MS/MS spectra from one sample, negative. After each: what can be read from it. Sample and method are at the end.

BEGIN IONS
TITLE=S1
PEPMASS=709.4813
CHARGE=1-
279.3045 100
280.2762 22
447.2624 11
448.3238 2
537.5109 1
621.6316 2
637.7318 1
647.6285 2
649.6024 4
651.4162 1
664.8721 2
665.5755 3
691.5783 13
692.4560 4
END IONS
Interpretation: Tentative formulas, best first: C42H65N2O7- (score 0.09, explains 61%). Observed at 101.7 min. CE 35.

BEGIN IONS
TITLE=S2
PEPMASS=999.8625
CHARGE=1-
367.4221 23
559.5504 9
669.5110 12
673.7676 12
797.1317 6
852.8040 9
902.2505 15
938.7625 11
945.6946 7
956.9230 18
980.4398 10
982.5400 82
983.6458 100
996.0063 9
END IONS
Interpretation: Tentative composition C63H115O8-. A better scan would help confirm this. Some main peaks are unassigned, so the spectrum may be mixed. Observed at 101.5 min. CE 35.

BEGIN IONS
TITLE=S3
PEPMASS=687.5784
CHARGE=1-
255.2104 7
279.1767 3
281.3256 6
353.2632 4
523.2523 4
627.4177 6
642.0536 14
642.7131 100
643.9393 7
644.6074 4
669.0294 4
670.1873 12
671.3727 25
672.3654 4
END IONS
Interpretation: Reads as inorganic or metal-containing ion. A better scan would help confirm this. Confidence 0.78. Observed at 101.7 min. CE 35.

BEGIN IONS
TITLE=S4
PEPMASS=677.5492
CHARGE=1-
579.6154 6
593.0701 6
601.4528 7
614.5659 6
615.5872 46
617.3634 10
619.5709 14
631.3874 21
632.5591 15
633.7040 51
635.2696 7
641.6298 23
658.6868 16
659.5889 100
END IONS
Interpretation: Reads as inorganic or metal-containing ion. Confidence 0.65. Observed at 103.2 min. CE 35.

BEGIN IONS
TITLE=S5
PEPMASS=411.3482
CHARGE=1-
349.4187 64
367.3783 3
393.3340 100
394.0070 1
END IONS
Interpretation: Tentative composition C25H47O4-. Observed at 103.1 min. CE 35.

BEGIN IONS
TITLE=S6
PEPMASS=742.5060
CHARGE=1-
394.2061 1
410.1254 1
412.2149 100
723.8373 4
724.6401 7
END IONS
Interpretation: Tentative formulas, best first: C47H68NO6- (score 0.46, explains 59%). Observed at 102.8 min. CE 35.

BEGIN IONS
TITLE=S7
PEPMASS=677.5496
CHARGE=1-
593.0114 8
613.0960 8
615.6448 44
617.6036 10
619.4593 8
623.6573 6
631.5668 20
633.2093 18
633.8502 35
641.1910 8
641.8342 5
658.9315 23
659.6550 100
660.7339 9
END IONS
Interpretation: Reads as inorganic or metal-containing ion. Confidence 0.65. Observed at 101.9 min. CE 35.

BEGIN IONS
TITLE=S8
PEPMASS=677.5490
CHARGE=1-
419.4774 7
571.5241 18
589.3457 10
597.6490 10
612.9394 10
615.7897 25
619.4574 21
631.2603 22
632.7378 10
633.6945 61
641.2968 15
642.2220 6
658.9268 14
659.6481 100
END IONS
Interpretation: Reads as inorganic or metal-containing ion. Confidence 0.65. Observed at 101.1 min. CE 35.

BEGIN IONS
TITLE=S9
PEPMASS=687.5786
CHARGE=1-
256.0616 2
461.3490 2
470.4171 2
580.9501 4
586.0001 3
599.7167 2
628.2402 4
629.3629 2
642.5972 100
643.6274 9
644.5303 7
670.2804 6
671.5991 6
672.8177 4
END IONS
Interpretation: Reads as inorganic or metal-containing ion. A better scan would help confirm this. Confidence 0.78. Observed at 101.7 min. CE 35.

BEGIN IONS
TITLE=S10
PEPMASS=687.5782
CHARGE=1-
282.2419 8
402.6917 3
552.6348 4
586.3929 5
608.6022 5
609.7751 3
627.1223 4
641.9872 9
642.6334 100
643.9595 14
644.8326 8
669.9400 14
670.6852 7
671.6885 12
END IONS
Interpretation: Reads as inorganic or metal-containing ion. A better scan would help confirm this. Confidence 0.78. Observed at 101.7 min. CE 35.

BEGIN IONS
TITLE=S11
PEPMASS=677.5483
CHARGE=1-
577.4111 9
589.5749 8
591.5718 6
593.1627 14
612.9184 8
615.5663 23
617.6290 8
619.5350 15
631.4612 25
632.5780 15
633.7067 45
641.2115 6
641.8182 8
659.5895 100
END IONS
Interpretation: Reads as inorganic or metal-containing ion. Confidence 0.65. Observed at 103.1 min. CE 35.

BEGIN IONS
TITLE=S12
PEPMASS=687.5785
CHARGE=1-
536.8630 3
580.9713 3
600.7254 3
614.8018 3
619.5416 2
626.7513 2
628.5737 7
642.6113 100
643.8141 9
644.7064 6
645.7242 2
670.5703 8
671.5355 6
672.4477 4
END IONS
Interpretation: Reads as inorganic or metal-containing ion. Confidence 0.65. Observed at 102.4 min. CE 35.

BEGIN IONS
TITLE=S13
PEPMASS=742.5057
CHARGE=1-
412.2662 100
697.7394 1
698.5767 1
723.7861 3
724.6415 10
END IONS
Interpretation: Tentative formulas, best first: C47H68NO6- (score 0.48, explains 59%). Observed at 102.8 min. CE 35.

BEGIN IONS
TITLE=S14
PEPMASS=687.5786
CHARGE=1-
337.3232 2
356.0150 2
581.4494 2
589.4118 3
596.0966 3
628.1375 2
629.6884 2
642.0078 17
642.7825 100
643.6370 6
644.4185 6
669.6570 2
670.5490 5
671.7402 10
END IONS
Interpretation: Reads as inorganic or metal-containing ion. A better scan would help confirm this. Confidence 0.78. Observed at 103.5 min. CE 35.

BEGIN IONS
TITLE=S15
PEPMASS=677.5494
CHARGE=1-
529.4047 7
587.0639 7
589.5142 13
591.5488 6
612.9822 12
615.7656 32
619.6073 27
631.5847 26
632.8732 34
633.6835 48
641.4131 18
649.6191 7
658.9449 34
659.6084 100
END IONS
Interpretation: Reads as inorganic or metal-containing ion. Confidence 0.65. Observed at 102.5 min. CE 35.

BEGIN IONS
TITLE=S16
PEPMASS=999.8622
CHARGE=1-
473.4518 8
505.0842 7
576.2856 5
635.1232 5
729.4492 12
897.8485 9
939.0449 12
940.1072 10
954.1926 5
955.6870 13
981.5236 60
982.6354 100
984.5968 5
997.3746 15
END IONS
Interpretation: Tentative composition C63H115O8-. A better scan would help confirm this. Some main peaks are unassigned, so the spectrum may be mixed. Observed at 101.8 min. CE 35.

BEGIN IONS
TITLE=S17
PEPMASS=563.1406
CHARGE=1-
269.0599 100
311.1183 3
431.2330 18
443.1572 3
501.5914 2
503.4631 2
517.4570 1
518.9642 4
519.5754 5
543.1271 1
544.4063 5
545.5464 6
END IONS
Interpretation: Tentative composition C26H27O14-. A better scan would help confirm this. Confidence 0.70. Observed at 101.2 min. CE 35.
Candidates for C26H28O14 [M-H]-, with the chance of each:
Apiin, O=c1cc(-c2ccc(O)cc2)oc2cc(OC3OC(CO)C(O)C(O)C3OC3OCC(O)(CO)C3O)cc(O)c12 (11%)
none of these (89%)

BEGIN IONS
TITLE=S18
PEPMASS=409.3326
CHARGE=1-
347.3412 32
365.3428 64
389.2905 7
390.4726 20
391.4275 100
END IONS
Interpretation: Tentative composition C25H45O4-. Some main peaks are unassigned, so the spectrum may be mixed. Observed at 101.7 min. CE 35.

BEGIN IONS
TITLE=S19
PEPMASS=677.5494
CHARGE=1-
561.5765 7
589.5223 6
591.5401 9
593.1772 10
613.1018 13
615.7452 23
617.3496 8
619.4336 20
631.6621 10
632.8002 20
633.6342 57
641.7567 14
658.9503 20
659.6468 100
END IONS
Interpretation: Reads as inorganic or metal-containing ion. Confidence 0.65. Observed at 103.1 min. CE 35.

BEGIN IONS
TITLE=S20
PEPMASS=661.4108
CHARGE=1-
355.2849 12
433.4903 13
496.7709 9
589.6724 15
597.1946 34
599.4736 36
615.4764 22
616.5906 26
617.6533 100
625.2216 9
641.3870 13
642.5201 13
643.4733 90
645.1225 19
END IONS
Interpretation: Tentative composition C41H57O7-. A better scan would help confirm this. Some main peaks are unassigned, so the spectrum may be mixed. Observed at 103.5 min. CE 35.

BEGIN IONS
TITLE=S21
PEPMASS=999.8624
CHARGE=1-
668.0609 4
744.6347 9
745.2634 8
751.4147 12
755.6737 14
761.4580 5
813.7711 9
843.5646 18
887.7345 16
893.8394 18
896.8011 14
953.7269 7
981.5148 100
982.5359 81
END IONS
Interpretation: Tentative composition C63H115O8-. A better scan would help confirm this. Some main peaks are unassigned, so the spectrum may be mixed. Observed at 101.9 min. CE 35.

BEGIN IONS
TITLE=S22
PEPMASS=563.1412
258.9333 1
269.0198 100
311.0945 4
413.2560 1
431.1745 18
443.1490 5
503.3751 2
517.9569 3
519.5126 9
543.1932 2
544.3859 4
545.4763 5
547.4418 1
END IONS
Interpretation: Composition C26H27O14-; not identified further. A better scan would help confirm this. Some main peaks are unassigned, so the spectrum may be mixed. Observed at 101.2 min. CE 35.

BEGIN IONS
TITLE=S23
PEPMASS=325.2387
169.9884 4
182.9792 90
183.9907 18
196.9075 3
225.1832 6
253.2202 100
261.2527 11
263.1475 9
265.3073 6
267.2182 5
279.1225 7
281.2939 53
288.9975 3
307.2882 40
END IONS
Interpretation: Tentative composition C19H33O4-. Some main peaks are unassigned, so the spectrum may be mixed. Observed at 102.9 min. CE 35.

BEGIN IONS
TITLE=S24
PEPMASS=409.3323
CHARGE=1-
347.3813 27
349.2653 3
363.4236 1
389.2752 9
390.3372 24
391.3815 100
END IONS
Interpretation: Tentative composition C25H45O4-. A better scan would help confirm this. Some main peaks are unassigned, so the spectrum may be mixed. Observed at 101.8 min. CE 35.

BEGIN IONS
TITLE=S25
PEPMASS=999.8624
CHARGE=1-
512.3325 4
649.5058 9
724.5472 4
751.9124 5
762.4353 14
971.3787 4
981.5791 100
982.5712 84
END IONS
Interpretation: Tentative composition C63H115O8-. A better scan would help confirm this. Some main peaks are unassigned, so the spectrum may be mixed. Observed at 101.8 min. CE 35.

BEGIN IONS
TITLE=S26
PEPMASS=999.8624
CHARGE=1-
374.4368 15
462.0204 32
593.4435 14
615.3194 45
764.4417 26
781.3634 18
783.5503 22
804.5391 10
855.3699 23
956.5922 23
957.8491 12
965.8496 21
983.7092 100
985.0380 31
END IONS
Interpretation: Tentative composition C63H115O8-. A better scan would help confirm this. Some main peaks are unassigned, so the spectrum may be mixed. Observed at 101.9 min. CE 35.

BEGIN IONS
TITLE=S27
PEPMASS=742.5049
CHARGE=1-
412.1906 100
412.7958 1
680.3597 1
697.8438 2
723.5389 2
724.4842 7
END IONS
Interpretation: Tentative formulas, best first: C47H68NO6- (score 0.44, explains 56%); C40H73NO9P- (score 0.08, explains 56%). Observed at 103.4 min. CE 35.

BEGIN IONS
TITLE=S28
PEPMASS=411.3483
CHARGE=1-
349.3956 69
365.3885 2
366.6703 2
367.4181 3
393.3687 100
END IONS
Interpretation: Tentative composition C25H47O4-. A better scan would help confirm this. Some main peaks are unassigned, so the spectrum may be mixed. Observed at 103.0 min. CE 35.

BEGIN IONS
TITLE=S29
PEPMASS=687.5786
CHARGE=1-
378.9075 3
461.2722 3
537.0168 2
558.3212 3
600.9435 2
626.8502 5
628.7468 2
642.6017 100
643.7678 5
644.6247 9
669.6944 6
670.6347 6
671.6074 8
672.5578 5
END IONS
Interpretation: Reads as inorganic or metal-containing ion. Confidence 0.65. Observed at 102.3 min. CE 35.

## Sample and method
Listed for the study as a whole: Petroselinum crispum, blank sample
Instrument: LTQ-FT (Thermo Fisher Scientific)
This injection: cultivar: Paramount; tissue: shoot; treatment: greenhouse grown, 15N labeled; organism: Petroselinum crispum
Study: LC-MS analysis of parsley
